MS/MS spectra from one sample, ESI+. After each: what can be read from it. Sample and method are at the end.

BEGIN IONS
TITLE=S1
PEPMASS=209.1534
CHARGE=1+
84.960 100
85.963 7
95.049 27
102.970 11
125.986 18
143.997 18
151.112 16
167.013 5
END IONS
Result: Composition C13H21O2+; not identified further. This scan alone may not settle the call. Much of the strong signal is not assigned to this ion. It comes off at 287 s.

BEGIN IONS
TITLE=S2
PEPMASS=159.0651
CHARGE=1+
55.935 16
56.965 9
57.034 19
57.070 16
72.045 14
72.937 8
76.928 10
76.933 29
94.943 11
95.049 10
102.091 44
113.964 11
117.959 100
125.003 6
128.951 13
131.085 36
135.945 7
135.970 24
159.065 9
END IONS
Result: Reads as inorganic or metal-containing ion. This scan alone may not settle the call. (p = 0.78). It comes off at 287 s.

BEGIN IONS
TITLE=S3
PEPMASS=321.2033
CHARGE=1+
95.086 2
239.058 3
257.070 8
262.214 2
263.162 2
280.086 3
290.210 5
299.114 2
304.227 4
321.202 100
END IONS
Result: Tentative composition C17H30NaO4+. Another ion of the same compound would help confirm this. It comes off at 287 s.

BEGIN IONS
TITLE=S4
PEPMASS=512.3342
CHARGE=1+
86.097 19 C5H12N+
104.107 96 C5H14NO+
125.000 8 C2H6O4P+
184.073 100 C5H15NO4P+
494.324 8 C24H49NO7P+ loss of H2O
512.335 19 C24H51NO8P+ (precursor)
END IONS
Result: A weak lead: LPC 16:0;O, C24H50NO8P, [M+H]+. (p = 0.99). It comes off at 288 s.

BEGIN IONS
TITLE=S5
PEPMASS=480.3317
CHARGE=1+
316.263 75 C21H34NO+ loss of C6H12O5
317.178 6
317.266 6
334.276 4
335.190 8
439.711 4
480.333 100 C27H46NO6+ (precursor)
END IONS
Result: Tentative composition C27H46NO6+. This scan alone may not settle the call. (p = 0.90). It comes off at 288 s.

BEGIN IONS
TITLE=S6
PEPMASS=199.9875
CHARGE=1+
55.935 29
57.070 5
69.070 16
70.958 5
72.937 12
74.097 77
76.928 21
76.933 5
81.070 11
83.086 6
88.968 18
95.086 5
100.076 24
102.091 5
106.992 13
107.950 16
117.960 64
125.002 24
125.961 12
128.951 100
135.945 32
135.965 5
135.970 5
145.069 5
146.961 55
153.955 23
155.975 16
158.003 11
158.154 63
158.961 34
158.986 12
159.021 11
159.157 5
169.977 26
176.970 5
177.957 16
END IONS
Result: Probably not a sample metabolite as such: iron adduct ion, FeC5H8N2O3+. (p = 0.93). It comes off at 288 s.

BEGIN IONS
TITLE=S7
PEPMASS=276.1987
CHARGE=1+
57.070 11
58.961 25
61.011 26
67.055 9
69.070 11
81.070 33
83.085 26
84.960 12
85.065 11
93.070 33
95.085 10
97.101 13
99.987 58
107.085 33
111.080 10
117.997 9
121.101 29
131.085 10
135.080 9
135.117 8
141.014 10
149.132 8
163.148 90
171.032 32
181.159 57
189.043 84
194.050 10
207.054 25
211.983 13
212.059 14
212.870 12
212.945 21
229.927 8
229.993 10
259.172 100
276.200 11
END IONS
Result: Neutral losses: NH3 to 259.172. Small ions: 97.101 C7H13+, 85.065 C5H9O+, 83.085 C6H11+, 69.070 C5H9+, 67.055 C5H7+, 57.070 C4H9+. It comes off at 289 s.

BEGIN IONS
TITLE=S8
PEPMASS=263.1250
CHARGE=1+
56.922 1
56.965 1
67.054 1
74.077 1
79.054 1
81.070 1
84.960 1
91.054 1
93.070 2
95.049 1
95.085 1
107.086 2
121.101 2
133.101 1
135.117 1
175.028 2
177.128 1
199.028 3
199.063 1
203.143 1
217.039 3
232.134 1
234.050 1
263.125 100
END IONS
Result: Composition C13H20NaO4+; not identified further. Another ion of the same compound would help confirm this. It comes off at 290 s.

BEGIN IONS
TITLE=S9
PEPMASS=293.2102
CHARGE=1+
55.055 7 C4H7+
57.034 12 C3H5O+
67.055 11 C5H7+
71.086 7 C5H11+
79.054 11 C6H7+
81.070 31 C6H9+
84.960 30
85.065 14 C5H9O+
91.054 23 C7H7+
93.070 15 C7H9+
95.049 29 C6H7O+ loss of C12H22O2
95.085 13 C7H11+ loss of C11H18O3
99.044 9 C5H7O2+ loss of C13H22O
105.070 13 C8H9+ loss of C10H20O3
107.049 9 C7H7O+ loss of C11H22O2
107.085 13 C8H11+ loss of C10H18O3
109.065 32 C7H9O+ loss of C11H20O2
109.101 38 C8H13+ loss of C10H16O3
119.085 11 C9H11+ loss of C9H18O3
121.101 24 C9H13+ loss of C9H16O3
123.080 25 C8H11O+ loss of C10H18O2
133.101 10 C10H13+ loss of C8H16O3
135.080 9 C9H11O+ loss of C9H18O2
137.096 8 C9H13O+ loss of C9H16O2
145.101 15 C11H13+ loss of C7H16O3
147.116 9 C11H15+ loss of C7H14O3
151.112 9 C10H15O+ loss of C8H14O2
159.117 13 C12H15+ loss of C6H14O3
161.096 9 C11H13O+ loss of C7H16O2
173.117 8 C9H17O3+ loss of C9H12
232.205 38
246.854 12
260.200 58
261.204 9
275.168 10
275.199 100
END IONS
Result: C18H29O3+; most likely C18H28O3 as [M+H]+. No structure assigned. (p = 0.82). It comes off at 290 s.

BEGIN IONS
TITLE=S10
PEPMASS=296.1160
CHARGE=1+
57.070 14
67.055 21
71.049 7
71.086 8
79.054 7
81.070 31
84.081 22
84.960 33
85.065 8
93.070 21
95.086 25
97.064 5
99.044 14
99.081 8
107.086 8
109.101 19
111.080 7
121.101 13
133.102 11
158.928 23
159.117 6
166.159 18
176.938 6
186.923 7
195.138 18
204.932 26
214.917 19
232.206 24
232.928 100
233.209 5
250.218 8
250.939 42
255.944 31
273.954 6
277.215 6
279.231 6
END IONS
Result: Tentative composition C11H22NO6S+. This spectrum alone may not be enough to confirm it. Much of the strong signal is not assigned to this ion. It comes off at 291 s.

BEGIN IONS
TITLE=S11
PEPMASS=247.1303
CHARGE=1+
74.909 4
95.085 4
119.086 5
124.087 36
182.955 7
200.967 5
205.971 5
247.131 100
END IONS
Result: Composition C13H20NaO3+; not identified further. Another ion of the same compound would help confirm this. It comes off at 291 s.

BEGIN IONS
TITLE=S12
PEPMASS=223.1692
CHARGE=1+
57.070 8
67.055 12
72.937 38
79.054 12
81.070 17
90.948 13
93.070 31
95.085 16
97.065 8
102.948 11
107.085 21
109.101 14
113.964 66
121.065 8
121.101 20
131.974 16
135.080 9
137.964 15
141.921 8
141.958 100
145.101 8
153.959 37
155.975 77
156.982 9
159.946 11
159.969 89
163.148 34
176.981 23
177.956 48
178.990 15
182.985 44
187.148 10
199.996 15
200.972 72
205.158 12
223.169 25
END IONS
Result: Tentative composition C14H23O2+. Much of the strong signal is not assigned to this ion. It comes off at 292 s.

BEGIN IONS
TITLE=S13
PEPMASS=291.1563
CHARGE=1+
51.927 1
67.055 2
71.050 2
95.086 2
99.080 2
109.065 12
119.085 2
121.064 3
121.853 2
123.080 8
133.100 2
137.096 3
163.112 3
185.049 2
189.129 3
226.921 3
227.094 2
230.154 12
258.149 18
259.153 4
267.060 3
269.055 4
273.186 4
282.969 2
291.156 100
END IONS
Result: Tentative composition C15H24NaO4+. This scan alone may not settle the call. It comes off at 292 s.

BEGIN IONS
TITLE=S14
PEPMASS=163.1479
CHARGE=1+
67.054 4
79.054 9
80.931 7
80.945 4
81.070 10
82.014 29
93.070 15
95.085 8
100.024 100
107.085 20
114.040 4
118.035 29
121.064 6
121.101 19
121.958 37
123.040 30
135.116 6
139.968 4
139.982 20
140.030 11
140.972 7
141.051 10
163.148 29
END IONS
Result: Composition C12H19+; not identified further. Possibly formed in the source. Much of the strong signal is not assigned to this ion. It comes off at 292 s.

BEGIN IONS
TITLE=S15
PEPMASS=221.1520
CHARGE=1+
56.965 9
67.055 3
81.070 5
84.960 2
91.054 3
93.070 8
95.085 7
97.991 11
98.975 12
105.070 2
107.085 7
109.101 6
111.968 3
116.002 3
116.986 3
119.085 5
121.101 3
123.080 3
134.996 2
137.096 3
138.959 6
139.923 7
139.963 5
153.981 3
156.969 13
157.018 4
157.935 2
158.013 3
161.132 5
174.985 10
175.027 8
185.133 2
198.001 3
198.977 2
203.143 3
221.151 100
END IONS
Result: Tentative composition C12H22NaO2+. Another ion of the same compound would help confirm this. It comes off at 293 s.

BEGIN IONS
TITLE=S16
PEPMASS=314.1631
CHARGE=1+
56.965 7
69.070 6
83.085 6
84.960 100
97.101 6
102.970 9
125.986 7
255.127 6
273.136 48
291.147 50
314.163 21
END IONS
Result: Small ions: 97.101 C7H13+, 83.085 C6H11+, 69.070 C5H9+. It comes off at 294 s.

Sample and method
Organism or sample type: Mus musculus
Mass spectrometer: Q Exactive
Preparation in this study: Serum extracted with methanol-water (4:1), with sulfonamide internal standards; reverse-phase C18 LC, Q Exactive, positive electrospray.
Sample: method: C18 reverse phase, positive mode, Q Exactive; strain: C57BL/6N; treatment: sleep deprivation; extract: methanol-water (4:1); material: serum
Title: ONR Primary - plasma
Repository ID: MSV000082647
